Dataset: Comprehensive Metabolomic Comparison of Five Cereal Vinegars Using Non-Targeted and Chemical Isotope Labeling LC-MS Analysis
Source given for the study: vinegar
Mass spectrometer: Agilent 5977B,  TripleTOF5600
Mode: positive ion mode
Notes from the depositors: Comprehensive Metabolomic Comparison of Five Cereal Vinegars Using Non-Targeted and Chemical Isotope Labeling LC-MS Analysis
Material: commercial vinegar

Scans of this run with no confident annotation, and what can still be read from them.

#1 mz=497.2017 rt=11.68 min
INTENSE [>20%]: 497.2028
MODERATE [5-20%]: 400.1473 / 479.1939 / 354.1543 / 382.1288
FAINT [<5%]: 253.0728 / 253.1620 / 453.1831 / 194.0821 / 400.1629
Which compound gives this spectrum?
Ion formula probably C23H30N4NaO7+. Another ion of the same compound would help confirm this.
Peaks: m/z 497.2028 C23H30N4NaO7+ (precursor) | m/z 479.1939 C23H28N4NaO6+ loss of H2O | m/z 400.1473 C18H23N3NaO6+ loss of C5H7NO | m/z 194.0821 C10H12NO3+

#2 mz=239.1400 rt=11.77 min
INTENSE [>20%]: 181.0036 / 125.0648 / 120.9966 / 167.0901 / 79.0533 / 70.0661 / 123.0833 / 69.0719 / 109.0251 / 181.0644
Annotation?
By mass alone: 70.0661 C4H8N+. No formula scored well. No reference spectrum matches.

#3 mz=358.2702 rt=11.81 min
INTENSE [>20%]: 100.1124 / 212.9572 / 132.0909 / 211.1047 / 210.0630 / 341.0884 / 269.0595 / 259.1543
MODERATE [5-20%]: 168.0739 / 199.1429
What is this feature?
By mass alone: 100.1124 C6H14N+. No formula scored well. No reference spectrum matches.
